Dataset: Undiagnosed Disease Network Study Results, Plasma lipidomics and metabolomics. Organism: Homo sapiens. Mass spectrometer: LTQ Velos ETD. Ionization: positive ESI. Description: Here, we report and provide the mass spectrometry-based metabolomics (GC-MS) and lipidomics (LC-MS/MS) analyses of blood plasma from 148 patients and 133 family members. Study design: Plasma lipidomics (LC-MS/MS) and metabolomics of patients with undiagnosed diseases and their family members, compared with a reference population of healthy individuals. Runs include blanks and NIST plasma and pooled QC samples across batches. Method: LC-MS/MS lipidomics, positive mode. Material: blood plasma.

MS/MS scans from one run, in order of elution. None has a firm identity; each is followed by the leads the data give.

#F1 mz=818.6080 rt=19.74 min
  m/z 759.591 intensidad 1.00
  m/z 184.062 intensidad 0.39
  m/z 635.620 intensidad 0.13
Likely formula C48H84NO7P ([M+H]+, ion C48H85NO7P+). This scan alone may not settle the call.
Assigned peaks: 759.591 C46H82NO5P+•

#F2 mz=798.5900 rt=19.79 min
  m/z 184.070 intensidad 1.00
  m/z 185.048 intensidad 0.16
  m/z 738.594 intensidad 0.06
Tentative composition C45H83NO8P+. What was isolated is the M+2 isotope of that ion.

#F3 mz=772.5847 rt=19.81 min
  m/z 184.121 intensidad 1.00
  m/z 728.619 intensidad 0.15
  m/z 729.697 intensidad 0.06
Ion formula C43H83NO8P+; adduct and structure open. This scan alone may not settle the call. Much of the strong signal is not assigned to this ion.

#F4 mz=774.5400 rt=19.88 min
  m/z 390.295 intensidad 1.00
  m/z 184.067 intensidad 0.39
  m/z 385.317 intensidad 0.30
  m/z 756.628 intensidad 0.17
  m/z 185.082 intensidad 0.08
Tentative composition C45H77NO7P+. This scan alone may not settle the call.

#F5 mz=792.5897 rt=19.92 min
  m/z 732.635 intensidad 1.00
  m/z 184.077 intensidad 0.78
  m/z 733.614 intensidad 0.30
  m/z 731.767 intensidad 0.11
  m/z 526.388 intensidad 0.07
Tentative composition C46H83NO7P+. Much of the strong signal is not assigned to this ion.

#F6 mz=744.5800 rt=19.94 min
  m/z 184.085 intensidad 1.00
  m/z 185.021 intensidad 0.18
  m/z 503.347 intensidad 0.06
Tentative composition C42H81NO7P+. What was isolated is the M+2 isotope of that ion.

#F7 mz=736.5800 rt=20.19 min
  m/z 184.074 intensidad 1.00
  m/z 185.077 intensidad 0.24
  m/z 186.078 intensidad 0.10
Tentatively the lipid PC O-32:0;O (C40H82NO8P, [M+H]+).
Assigned peaks: 184.074 C5H15NO4P+

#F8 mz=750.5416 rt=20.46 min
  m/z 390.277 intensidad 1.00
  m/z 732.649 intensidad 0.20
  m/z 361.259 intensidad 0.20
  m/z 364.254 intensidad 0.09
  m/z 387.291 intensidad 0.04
Tentative composition C43H77NO7P+. Class: Glycerophospholipids. This scan alone may not settle the call.
Assigned peaks: 387.291 C25H39O3+ | 390.277 C20H41NO4P+

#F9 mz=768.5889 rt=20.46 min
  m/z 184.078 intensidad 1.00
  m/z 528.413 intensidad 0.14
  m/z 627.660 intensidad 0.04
Tentative composition C44H83NO7P+. Much of the strong signal is not assigned to this ion.

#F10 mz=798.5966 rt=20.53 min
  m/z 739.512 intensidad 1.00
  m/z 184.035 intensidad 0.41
Tentative composition C45H85NO8P+. This scan alone may not settle the call.

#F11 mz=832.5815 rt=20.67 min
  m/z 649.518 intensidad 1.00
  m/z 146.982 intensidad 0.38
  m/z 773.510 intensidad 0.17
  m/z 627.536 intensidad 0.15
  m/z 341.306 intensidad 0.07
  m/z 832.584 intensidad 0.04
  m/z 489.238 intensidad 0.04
Tentatively the lipid PC 38:4 (C46H84NO8P, [M+Na]+).
Assigned peaks: 146.982 C2H5NaO4P+ | 341.306 C21H41O3+ | 489.238 C25H39NaO6P+ | 627.536 C41H71O4+ | 773.510 C43H75NaO8P+ loss of C3H9N | 832.584 precursor

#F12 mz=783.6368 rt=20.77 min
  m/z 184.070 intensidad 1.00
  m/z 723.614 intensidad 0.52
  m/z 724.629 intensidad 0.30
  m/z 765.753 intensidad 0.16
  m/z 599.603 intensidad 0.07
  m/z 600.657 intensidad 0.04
Tentative composition C45H88N2O6P+.

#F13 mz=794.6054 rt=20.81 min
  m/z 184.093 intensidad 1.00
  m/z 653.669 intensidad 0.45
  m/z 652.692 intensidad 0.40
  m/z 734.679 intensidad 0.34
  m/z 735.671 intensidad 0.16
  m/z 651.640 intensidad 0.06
Tentative composition C46H85NO7P+. Much of the strong signal is not assigned to this ion.

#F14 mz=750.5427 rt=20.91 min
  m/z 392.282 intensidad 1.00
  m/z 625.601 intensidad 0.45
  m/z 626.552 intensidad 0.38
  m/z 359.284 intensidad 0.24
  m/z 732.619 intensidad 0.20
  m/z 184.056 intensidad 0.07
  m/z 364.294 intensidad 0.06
Ion formula C43H77NO7P+; adduct and structure open. This scan alone may not settle the call.

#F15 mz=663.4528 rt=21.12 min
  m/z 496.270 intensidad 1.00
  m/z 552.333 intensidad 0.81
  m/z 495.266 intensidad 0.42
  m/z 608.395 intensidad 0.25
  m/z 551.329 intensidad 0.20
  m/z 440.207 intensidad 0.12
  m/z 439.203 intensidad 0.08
Likely Tris(2,4-di-tert-butylphenyl)phosphate, CC(C)(C)c1ccc(OP(=O)(Oc2ccc(C(C)(C)C)cc2C(C)(C)C)Oc2ccc(C(C)(C)C)cc2C(C)(C)C)c(C(C)(C)C)c1 (C42H63O4P, [M+H]+).

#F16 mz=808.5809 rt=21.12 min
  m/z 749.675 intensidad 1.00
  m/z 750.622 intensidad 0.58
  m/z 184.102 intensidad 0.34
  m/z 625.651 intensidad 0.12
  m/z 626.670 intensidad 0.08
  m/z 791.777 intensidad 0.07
Tentative composition C44H84NNaO8P+. This scan alone may not settle the call. Much of the strong signal is not assigned to this ion.

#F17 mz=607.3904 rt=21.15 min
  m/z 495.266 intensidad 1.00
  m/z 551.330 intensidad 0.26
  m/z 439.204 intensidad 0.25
Likely formula C38H55O4P ([M+H]+, ion C38H56O4P+). Class: Organic phosphoric acids and derivatives.
Assigned peaks: 439.204 C26H32O4P+ | 495.266 C30H40O4P+ | 551.330 C34H48O4P+ loss of C4H8
Structure candidates for C38H55O4P [M+H]+, most likely first: 16% CC(C)(C)c1ccc(OP(=O)(Oc2ccc(C(C)(C)C)cc2C(C)(C)C)Oc2ccc(C(C)(C)C)cc2C(C)(C)C)cc1 (in silico) | 4% (2-tert-butylphenyl) bis(2,4-ditert-butylphenyl) phosphate, CC(C)(C)c1ccc(OP(=O)(Oc2ccccc2C(C)(C)C)Oc2ccc(C(C)(C)C)cc2C(C)(C)C)c(C(C)(C)C)c1 | 80% none of these

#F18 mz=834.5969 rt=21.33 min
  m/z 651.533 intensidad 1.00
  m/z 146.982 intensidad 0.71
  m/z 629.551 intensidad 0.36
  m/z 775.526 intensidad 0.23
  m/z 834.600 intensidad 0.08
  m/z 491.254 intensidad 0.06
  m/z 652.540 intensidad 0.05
Tentative composition C46H86NNaO8P+. Class: Glycerophospholipids.
Assigned peaks: 146.982 C2H5NaO4P+ | 491.254 C25H41NaO6P+ | 629.551 C41H73O4+ | 652.540 C37H76NNaO4P+ | 775.526 C43H77NaO8P+ loss of C3H9N | 834.600 precursor

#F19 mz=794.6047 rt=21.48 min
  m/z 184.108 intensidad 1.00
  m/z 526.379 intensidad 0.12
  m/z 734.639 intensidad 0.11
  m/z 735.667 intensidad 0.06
Tentative composition C46H85NO7P+.

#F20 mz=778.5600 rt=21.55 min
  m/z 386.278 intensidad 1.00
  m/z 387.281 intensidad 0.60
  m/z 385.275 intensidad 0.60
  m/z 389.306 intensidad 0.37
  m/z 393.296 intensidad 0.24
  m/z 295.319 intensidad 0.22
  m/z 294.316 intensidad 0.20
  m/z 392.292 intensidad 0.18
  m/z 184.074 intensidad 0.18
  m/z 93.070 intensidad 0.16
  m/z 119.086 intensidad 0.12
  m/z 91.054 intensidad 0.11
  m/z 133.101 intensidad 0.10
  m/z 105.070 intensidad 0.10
Low-mass fragments fit 133.101 C10H13+, 119.086 C9H11+, 105.070 C8H9+, 93.070 C7H9+, 91.054 C7H7+. No formula scored well. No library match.

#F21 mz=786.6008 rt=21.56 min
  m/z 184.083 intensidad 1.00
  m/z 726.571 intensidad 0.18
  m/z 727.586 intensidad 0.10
Tentative composition C44H85NO8P+.

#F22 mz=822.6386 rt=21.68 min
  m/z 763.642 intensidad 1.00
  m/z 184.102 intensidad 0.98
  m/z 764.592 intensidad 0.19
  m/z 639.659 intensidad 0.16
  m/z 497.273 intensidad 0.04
Tentative composition C48H89NO7P+. This scan alone may not settle the call.

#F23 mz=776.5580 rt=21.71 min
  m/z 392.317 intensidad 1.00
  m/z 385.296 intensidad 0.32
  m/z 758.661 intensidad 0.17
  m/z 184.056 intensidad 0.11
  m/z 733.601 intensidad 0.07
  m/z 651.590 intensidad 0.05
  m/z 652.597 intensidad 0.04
Tentatively the lipid PE 40:5 (C45H80NO8P, [M+H-H2O]+).
Assigned peaks: 392.317 C24H42NO3+

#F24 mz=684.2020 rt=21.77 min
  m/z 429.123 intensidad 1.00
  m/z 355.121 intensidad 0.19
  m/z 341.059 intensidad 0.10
Reads as siloxane background ion. This scan alone may not settle the call.

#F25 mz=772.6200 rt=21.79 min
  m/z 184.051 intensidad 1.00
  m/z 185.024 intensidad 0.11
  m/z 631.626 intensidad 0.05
Tentative composition C44H87NO7P+. This scan alone may not settle the call.
Assigned peaks: 184.051 C12H8O2+•

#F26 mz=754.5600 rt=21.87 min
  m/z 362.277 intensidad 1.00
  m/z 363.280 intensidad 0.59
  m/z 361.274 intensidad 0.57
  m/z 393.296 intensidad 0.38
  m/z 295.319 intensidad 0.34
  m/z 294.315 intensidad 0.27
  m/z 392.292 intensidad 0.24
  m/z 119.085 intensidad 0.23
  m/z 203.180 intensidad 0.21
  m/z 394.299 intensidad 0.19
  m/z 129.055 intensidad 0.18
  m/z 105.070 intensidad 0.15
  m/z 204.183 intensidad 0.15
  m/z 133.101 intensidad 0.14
Low-mass fragments fit 133.101 C10H13+, 129.055 C6H9O3+, 119.085 C9H11+, 105.070 C8H9+. No formula scored well. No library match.

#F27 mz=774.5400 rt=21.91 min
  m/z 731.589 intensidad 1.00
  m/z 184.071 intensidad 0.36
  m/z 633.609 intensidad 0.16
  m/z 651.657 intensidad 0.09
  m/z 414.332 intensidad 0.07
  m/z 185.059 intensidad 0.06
Tentative composition C45H77NO7P+. This scan alone may not settle the call. Much of the strong signal is not assigned to this ion.

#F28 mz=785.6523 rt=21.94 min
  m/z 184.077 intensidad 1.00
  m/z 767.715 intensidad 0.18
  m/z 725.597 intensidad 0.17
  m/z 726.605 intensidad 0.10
Ion formula C45H90N2O6P+; adduct and structure open.

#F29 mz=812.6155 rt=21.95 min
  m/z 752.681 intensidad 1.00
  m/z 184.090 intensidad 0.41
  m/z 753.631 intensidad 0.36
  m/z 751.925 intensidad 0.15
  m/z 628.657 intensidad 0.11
Tentative composition C46H87NO8P+. This scan alone may not settle the call. Much of the strong signal is not assigned to this ion.
